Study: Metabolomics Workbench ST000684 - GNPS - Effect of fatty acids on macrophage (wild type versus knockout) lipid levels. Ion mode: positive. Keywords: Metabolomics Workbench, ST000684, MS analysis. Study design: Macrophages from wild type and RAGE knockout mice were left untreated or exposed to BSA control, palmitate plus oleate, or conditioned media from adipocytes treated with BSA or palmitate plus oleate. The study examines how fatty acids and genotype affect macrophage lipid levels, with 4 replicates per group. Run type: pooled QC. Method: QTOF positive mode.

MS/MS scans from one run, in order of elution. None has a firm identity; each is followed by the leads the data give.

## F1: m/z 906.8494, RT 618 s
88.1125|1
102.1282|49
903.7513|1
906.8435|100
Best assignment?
Tentative composition C57H112NO6+. Class: Glycerolipids. Confidence 0.84.

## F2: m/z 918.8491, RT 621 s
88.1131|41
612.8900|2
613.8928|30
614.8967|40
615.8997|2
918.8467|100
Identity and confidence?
Tentative composition C58H112NO6+.

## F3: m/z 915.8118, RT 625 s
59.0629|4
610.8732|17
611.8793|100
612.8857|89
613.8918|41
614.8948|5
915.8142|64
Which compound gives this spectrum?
Tentative composition C57H107N2O6+. Another ion of the same compound would help confirm this. Some main peaks are unassigned, so the spectrum may be mixed.

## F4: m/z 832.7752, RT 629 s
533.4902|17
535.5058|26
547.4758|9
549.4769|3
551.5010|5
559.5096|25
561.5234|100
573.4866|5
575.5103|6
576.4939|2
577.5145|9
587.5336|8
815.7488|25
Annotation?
Losses from the precursor: NH3 to 815.7488. Main product ions: 561.5234 C37H69O3+, 559.5096 C37H67O3+, 535.5058 C35H67O3+. Likely formula C53H98O5 ([M+NH4]+, ion C53H102NO5+). Confidence 0.74.

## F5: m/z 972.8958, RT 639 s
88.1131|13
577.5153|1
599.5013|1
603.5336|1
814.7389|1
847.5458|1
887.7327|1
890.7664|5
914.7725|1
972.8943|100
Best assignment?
Tentative composition C62H118NO6+. Confidence 0.52.

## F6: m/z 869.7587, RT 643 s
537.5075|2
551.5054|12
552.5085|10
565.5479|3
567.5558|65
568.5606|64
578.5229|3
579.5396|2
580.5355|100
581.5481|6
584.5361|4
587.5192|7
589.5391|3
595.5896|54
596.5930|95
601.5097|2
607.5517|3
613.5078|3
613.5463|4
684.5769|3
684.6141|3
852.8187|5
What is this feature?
Composition C54H102NaO6+; not identified further. Another ion of the same compound would help confirm this.

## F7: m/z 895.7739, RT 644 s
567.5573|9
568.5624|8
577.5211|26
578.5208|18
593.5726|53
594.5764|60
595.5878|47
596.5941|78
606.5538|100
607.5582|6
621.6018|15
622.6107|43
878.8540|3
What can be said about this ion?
Composition C56H104NaO6+; not identified further. Another ion of the same compound would help confirm this.

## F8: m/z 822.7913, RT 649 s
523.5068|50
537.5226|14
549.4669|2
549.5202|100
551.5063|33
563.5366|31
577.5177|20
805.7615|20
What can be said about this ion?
Losses from the precursor: NH3 to 805.7615. Fragments: 551.5063 C35H67O4+, 523.5068 C34H67O3+. Composition C52H104NO5+; not identified further. Class: Glycerolipids. Confidence 0.97.

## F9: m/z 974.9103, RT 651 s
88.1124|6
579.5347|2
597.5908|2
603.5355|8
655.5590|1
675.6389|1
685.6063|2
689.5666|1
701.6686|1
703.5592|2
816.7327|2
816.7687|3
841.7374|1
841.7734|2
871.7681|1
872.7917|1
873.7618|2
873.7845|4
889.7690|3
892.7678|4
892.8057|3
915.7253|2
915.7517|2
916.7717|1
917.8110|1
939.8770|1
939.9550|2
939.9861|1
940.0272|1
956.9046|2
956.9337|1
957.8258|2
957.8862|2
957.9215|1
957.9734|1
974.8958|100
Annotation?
Losses from the precursor: NH3 to 957.8862, H2O + NH3 to 939.8770. Peaks explained: 957.8862 C62H117O6+, 603.5355 C39H71O4+. Composition C62H120NO6+; not identified further.

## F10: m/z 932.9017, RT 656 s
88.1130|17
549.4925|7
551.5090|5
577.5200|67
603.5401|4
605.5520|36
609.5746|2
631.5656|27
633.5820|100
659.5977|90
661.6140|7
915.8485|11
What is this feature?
Tentative composition C60H118NO5+. Another ion of the same compound would help confirm this. Confidence 0.56.

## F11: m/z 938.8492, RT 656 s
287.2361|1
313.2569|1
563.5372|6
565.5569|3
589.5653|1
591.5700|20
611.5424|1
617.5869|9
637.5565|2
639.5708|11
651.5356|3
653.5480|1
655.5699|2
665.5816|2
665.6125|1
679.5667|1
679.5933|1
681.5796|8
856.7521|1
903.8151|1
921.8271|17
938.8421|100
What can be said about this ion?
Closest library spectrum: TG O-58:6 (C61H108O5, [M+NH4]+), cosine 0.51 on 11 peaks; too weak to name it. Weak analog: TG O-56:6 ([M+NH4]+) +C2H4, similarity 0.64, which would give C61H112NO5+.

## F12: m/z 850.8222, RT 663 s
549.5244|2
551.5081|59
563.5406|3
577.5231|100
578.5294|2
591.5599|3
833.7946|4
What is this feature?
Tentative composition C54H108NO5+.

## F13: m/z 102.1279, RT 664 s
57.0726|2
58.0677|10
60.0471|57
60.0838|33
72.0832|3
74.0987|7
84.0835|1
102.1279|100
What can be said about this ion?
Tentative composition C6H16N+. May be an in-source fragment.

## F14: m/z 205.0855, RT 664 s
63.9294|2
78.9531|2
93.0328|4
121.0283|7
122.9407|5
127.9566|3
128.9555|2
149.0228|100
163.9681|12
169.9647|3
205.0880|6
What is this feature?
Losses from the precursor: C4H8 to 149.0228. Peaks explained: 149.0228 C8H5O3+, 121.0283 C7H5O2+, 93.0328 C6H5O+. Likely Monobutyl phthalate, CCCCOC(=O)c1ccccc1C(=O)O or a close isomer (C12H14O4, [M+H-H2O]+). Class: Benzene and substituted derivatives. Confidence 0.83.
Candidates for C12H14O4 [M+H-H2O]+, with the chance of each: Monobutyl phthalate, CCCCOC(=O)c1ccccc1C(=O)O: 0.40; other: 0.60

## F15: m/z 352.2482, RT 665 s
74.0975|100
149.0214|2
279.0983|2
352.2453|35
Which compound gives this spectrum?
Composition C20H34NO4+; not identified further. This scan alone may not settle the call.

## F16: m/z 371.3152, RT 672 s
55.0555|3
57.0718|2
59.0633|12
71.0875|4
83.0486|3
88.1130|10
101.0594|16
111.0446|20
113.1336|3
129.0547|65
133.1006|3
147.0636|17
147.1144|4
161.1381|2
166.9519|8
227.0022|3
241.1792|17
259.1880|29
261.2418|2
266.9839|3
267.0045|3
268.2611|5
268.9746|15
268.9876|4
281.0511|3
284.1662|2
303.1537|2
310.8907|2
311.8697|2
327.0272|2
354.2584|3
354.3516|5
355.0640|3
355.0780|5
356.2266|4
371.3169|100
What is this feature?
Tentative composition C22H43O4+. This scan alone may not settle the call. Confidence 0.77.
